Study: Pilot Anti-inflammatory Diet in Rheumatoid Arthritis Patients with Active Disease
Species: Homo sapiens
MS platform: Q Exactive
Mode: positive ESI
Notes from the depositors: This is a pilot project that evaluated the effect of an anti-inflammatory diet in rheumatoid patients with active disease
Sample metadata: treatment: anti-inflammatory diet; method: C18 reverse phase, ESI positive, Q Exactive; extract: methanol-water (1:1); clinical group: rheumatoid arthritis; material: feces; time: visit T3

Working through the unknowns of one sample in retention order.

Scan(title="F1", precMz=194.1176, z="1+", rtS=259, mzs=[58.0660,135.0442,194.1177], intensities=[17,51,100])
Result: Tentatively (4-carboxyphenyl)methyl-trimethylazanium, C[N+](C)(C)Cc1ccc(C(=O)O)cc1 (C11H16NO2, [M]+).
Chance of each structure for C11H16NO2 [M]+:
(4-carboxyphenyl)methyl-trimethylazanium, C[N+](C)(C)Cc1ccc(C(=O)O)cc1: 0.58
(3-carboxyphenyl)methyl-trimethylazanium, C[N+](C)(C)Cc1cccc(C(=O)O)c1: 0.06
none of these: 0.36
Annotated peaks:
194.1177 precursor
135.0442 C8H7O2+ (loss of C3H9N)
58.0660 C3H8N+ (loss of C8H8O2)

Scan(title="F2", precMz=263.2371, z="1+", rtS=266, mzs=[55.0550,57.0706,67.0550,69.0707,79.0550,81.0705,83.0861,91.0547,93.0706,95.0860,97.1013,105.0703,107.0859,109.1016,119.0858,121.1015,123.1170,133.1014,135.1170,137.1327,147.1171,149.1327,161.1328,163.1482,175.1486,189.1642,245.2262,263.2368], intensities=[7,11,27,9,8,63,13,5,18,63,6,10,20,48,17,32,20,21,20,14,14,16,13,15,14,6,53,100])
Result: Composition C18H31O+; not identified further. Likely class: Fatty Acyls.
Annotated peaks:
263.2368 precursor
245.2262 C18H29+ (loss of H2O)
189.1642 C14H21+ (loss of C4H10O)
175.1486 C13H19+ (loss of C5H12O)
163.1482 C12H19+ (loss of C6H12O)
161.1328 C12H17+ (loss of C6H14O)
149.1327 C11H17+ (loss of C7H14O)
147.1171 C11H15+ (loss of C7H16O)
137.1327 C10H17+ (loss of C8H14O)
135.1170 C10H15+ (loss of C8H16O)
133.1014 C10H13+ (loss of C8H18O)
123.1170 C9H15+ (loss of C9H16O)
121.1015 C9H13+ (loss of C9H18O)
119.0858 C9H11+ (loss of C9H20O)
109.1016 C8H13+ (loss of C10H18O)
107.0859 C8H11+ (loss of C10H20O)
105.0703 C8H9+ (loss of C10H22O)
97.1013 C7H13+ (loss of C11H18O)
95.0860 C7H11+ (loss of C11H20O)
93.0706 C7H9+ (loss of C11H22O)
91.0547 C7H7+ (loss of C11H24O)
83.0861 C6H11+ (loss of C12H20O)
81.0705 C6H9+ (loss of C12H22O)
79.0550 C6H7+ (loss of C12H24O)
69.0707 C5H9+ (loss of C13H22O)
67.0550 C5H7+ (loss of C13H24O)
57.0706 C4H9+
55.0550 C4H7+

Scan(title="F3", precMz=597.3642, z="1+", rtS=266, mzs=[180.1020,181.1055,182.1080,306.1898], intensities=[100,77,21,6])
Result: Tentatively Stercobilinogen, CCC1C(=O)NC(Cc2[nH]c(Cc3[nH]c(CC4NC(=O)C(C)C4CC)c(C)c3CCC(=O)O)c(CCC(=O)O)c2C)C1C (C33H48N4O6, [M+H]+). Likely class: Tetrapyrroles and derivatives.
Chance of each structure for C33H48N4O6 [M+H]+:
Stercobilinogen, CCC1C(=O)NC(Cc2[nH]c(Cc3[nH]c(CC4NC(=O)C(C)C4CC)c(C)c3CCC(=O)O)c(CCC(=O)O)c2C)C1C: 0.68
none of these: 0.32
Annotated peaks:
180.1020 C10H14NO2+

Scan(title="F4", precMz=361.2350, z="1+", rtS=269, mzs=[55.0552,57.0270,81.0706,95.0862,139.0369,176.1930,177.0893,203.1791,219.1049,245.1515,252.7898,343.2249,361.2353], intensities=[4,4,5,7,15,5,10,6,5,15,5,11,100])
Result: Tentatively the lipid FA 20:3;O2 (C20H34O4, [M+Na]+).
Annotated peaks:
361.2353 precursor
343.2249 C20H32NaO3+ (loss of H2O)
245.1515 C14H22NaO2+ (loss of C6H12O2)
203.1791 C15H23+ (loss of C5H11NaO4)
177.0893 C9H14NaO2+ (loss of C11H20O2)
139.0369 C5H8NaO3+
95.0862 C7H11+
81.0706 C6H9+
55.0552 C4H7+

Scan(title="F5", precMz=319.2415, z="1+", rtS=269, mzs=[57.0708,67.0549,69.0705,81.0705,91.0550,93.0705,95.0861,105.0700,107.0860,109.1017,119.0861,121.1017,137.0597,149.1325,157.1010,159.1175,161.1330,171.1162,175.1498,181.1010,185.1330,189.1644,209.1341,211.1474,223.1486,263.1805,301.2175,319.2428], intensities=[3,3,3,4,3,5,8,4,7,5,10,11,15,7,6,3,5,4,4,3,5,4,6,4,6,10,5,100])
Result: Tentative composition C24H31+. Another ion of the same compound would help confirm this.
Annotated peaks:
319.2428 precursor
263.1805 C20H23+ (loss of C4H8)
223.1486 C17H19+ (loss of C7H12)
189.1644 C14H21+ (loss of C10H10)
185.1330 C14H17+ (loss of C10H14)
181.1010 C14H13+ (loss of C10H18)
171.1162 C13H15+ (loss of C11H16)
161.1330 C12H17+ (loss of C12H14)
159.1175 C12H15+ (loss of C12H16)
157.1010 C12H13+ (loss of C12H18)
149.1325 C11H17+ (loss of C13H14)
121.1017 C9H13+ (loss of C15H18)
119.0861 C9H11+
109.1017 C8H13+
107.0860 C8H11+
105.0700 C8H9+
95.0861 C7H11+
93.0705 C7H9+
91.0550 C7H7+
81.0705 C6H9+
69.0705 C5H9+
67.0549 C5H7+
57.0708 C4H9+

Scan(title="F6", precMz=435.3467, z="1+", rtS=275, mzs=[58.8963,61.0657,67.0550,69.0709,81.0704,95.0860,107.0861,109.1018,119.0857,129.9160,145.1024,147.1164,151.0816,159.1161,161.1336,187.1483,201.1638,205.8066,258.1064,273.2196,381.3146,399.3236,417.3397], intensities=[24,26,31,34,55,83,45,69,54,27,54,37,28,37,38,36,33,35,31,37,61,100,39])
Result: Composition C27H47O4+; not identified further.
Annotated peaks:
381.3146 C27H41O+ (loss of 3 H2O)
201.1638 C15H21+
187.1483 C14H19+
161.1336 C12H17+
147.1164 C11H15+
145.1024 C11H13+
119.0857 C9H11+
109.1018 C8H13+
107.0861 C8H11+
95.0860 C7H11+
81.0704 C6H9+
69.0709 C5H9+
67.0550 C5H7+
61.0657 C3H9O+

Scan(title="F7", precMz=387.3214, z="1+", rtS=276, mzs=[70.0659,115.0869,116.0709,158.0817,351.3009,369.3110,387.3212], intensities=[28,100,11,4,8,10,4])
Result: Tentatively 3-hydroxyhexadecanoyl ornithine, CCCCCCCCCCCCCC(O)CC(=O)NC(CCCN)C(=O)O or a related isomer (C21H42N2O4, [M+H]+). Likely class: Carboxylic acids and derivatives.
Chance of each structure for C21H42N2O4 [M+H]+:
3-hydroxyhexadecanoyl ornithine, CCCCCCCCCCCCCC(O)CC(=O)NC(CCCN)C(=O)O: 0.56
none of these: 0.44
Annotated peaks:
387.3212 precursor
369.3110 C21H41N2O3+ (loss of H2O)
351.3009 C21H39N2O2+ (loss of 2 H2O)
158.0817 C7H12NO3+
116.0709 C5H10NO2+
115.0869 C5H11N2O+
70.0659 C4H8N+

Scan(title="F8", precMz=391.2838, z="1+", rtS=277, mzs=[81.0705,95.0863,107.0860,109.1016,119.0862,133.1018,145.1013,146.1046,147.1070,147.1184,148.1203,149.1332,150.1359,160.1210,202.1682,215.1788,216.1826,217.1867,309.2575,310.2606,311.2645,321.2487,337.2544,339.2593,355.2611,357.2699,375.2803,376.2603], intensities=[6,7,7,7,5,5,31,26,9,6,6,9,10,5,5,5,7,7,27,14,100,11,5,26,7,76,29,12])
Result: Composition C24H39O4+; not identified further. A better scan would help confirm this. Some main peaks are unassigned, so the spectrum may be mixed.

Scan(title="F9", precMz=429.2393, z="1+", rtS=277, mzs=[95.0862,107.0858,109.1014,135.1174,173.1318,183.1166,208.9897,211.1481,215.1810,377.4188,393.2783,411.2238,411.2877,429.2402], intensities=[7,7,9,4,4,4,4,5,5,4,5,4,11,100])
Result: Tentative composition C24H38KO4+. Another ion of the same compound would help confirm this.

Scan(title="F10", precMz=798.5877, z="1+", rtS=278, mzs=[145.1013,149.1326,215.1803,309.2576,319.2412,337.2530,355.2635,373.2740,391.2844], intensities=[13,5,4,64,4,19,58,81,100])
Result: Likely 12-Ketolithocholic acid, CC(CCC(=O)O)C1CCC2C3CCC4CC(O)CCC4(C)C3CC(=O)C12C or a close isomer (C24H38O4, [2M+NH4]+). Likely class: Steroids and steroid derivatives. Another ion of the same compound would help confirm this.
Annotated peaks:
391.2844 C24H39O4+
373.2740 C24H37O3+
355.2635 C24H35O2+
337.2530 C24H33O+
309.2576 C23H33+
215.1803 C16H23+
149.1326 C11H17+
145.1013 C11H13+

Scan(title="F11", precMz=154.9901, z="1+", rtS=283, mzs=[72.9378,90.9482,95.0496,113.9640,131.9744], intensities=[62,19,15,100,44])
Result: Reads as inorganic or metal-containing ion.

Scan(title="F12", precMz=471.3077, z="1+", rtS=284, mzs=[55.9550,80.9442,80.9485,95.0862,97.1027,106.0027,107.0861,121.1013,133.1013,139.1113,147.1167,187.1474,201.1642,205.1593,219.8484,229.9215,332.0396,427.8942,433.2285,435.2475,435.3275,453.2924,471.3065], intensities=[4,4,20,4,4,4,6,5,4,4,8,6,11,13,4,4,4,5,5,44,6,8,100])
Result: Composition C27H44NaO5+; not identified further. Another ion of the same compound would help confirm this.

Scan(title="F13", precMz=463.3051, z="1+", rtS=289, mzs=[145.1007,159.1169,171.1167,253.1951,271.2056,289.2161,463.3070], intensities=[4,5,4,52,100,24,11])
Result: Likely formula C27H42O6 ([M+H]+, ion C27H43O6+).
Annotated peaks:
463.3070 precursor
289.2161 C19H29O2+ (loss of C8H14O4)
271.2056 C19H27O+ (loss of C8H16O5)
253.1951 C19H25+
171.1167 C13H15+
159.1169 C12H15+
145.1007 C11H13+

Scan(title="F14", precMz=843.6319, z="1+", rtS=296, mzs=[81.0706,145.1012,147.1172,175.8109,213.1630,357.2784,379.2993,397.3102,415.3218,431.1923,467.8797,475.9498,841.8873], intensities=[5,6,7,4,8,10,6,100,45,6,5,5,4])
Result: By mass alone: 147.1172 C11H15+, 145.1012 C11H13+.

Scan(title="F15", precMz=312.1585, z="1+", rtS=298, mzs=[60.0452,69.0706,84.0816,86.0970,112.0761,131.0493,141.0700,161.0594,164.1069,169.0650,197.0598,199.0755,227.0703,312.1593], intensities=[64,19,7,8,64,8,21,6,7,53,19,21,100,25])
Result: Tentatively Piperettine, O=C(C=CC=CC=Cc1ccc2c(c1)OCO2)N1CCCCC1 (C19H21NO3, [M+H]+).
Chance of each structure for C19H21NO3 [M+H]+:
Piperettine, O=C(C=CC=CC=Cc1ccc2c(c1)OCO2)N1CCCCC1: 0.54
none of these: 0.46
Annotated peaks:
312.1593 precursor
227.0703 C14H11O3+ (loss of C5H11N)
199.0755 C13H11O2+ (loss of C6H11NO)
197.0598 C13H9O2+ (loss of C6H13NO)
169.0650 C12H9O+ (loss of C7H13NO2)
164.1069 C10H14NO+ (loss of C9H8O2)
161.0594 C10H9O2+ (loss of C9H13NO)
141.0700 C11H9+ (loss of C8H13NO3)
131.0493 C9H7O+ (loss of C10H15NO2)
112.0761 C6H10NO+
86.0970 C5H12N+
84.0816 C5H10N+
69.0706 C5H9+
60.0452 C2H6NO+
